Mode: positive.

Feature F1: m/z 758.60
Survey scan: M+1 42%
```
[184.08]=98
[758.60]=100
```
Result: Tentative composition C43H85NO7P+. A better scan would help confirm this. Retention 105 s.

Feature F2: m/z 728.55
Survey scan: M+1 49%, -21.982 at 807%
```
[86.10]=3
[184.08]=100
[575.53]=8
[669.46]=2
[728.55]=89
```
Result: Tentative composition C41H79NO7P+. This spectrum alone may not be enough to confirm it. Retention 107 s.

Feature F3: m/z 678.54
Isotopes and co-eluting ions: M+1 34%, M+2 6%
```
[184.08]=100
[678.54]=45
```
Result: Ion formula C37H77NO7P+; adduct and structure open. This ion alone may not settle the call. Retention 115 s.

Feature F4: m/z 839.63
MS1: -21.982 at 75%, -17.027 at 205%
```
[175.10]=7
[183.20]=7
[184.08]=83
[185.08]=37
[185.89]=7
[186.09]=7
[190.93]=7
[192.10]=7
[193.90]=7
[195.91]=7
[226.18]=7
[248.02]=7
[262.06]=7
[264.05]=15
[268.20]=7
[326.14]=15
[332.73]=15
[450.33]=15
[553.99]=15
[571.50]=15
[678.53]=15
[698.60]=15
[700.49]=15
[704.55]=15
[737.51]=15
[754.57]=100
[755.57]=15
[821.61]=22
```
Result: Tentative composition C47H88N2O8P+. Confidence 0.55. Retention 115 s.

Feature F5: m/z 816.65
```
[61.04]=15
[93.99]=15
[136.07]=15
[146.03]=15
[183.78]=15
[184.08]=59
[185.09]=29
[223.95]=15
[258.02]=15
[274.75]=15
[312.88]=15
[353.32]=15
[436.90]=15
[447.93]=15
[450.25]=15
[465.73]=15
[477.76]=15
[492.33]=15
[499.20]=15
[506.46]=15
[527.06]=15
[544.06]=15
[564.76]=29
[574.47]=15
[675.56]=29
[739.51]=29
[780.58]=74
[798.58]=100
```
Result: Tentative composition C46H91NO8P+. Retention 118 s.

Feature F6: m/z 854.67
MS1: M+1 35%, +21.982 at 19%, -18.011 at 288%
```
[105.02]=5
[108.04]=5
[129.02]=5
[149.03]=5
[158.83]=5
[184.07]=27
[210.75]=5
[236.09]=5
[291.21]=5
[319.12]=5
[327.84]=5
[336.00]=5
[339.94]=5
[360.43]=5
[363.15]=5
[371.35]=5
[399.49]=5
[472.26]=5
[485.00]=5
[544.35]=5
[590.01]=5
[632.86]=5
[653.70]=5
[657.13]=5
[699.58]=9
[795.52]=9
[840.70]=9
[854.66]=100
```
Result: Tentative composition C49H93NO8P+. A better scan would help confirm this. Retention 118 s.

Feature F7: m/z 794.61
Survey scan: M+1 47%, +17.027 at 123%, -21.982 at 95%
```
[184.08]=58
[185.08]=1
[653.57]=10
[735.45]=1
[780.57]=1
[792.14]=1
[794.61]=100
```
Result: Tentative composition C46H85NO7P+. Retention 126 s.

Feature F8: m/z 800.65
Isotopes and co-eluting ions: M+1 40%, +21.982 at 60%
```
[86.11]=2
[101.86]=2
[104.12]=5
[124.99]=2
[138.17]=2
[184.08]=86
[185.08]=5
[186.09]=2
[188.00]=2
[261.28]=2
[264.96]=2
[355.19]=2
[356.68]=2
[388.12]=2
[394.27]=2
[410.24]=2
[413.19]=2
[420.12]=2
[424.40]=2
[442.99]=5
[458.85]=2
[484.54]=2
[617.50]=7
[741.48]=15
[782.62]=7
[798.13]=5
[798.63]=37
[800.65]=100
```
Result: A weak lead: PC O-38:2, C46H90NO7P, [M+H]+. Confidence 0.57. Retention 127 s.

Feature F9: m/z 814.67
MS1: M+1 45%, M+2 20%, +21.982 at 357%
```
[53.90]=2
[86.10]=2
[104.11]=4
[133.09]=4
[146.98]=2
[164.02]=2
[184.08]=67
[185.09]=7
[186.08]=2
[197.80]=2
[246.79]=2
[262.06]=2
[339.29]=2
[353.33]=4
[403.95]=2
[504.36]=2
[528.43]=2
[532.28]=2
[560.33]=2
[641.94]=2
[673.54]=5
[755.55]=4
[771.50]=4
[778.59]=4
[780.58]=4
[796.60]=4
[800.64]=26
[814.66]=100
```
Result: Tentative composition C47H93NO7P+. A better scan would help confirm this. Retention 127 s.

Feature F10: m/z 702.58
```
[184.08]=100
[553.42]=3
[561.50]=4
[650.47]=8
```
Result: Tentative composition C40H81NO6P+. A better scan would help confirm this. Retention 128 s.

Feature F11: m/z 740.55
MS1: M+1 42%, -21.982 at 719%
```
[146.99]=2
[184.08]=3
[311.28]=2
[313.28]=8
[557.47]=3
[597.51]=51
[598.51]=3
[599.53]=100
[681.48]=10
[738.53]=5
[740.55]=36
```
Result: Probably PC O-32:1, C40H80NO7P, as [M+Na]+. This ion alone may not settle the call. Confidence 0.79. Retention 130 s.

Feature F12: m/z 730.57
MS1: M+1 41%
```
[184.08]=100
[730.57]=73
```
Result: Tentative composition C41H81NO7P+. This ion alone may not settle the call. Retention 130 s.

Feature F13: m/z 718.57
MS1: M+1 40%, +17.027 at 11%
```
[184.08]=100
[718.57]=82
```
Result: Tentative composition C40H81NO7P+. Retention 131 s.

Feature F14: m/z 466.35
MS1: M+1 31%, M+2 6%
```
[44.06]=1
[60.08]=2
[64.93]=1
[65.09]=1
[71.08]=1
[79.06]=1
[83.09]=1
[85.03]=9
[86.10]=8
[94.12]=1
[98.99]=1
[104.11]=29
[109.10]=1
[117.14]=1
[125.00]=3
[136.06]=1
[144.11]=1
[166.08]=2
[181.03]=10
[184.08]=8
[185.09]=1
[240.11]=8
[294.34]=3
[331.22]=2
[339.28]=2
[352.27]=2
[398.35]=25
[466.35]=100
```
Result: Tentative composition C27H48NO5+. This spectrum alone may not be enough to confirm it. Retention 156 s.

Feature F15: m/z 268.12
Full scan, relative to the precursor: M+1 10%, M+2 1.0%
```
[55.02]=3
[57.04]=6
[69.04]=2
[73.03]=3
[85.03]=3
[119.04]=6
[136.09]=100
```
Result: Tentative composition C9H14N7O3+. Confidence 0.54. Retention 161 s.

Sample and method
Source: Homo sapiens
Mass spectrometer: ABI Sciex 6600 TripleTOF
Study design: Untargeted metabolomics of MCF-7 breast cancer cells comparing control cells with YEATS4 knockdown cells. The study tests how this histone crotonylation reader affects fatty acid metabolism. Pooled QC samples were also run.
Genotype: YEATS6 knockdown
Strain: MCF-7
Material: breast cancer cells
Sample metadata: sample source: MCF-7 cell; chromatography: Reversed phase; ACQUITY UPLC BEH Amide (100 x 2.1mm,1.7um)
Title: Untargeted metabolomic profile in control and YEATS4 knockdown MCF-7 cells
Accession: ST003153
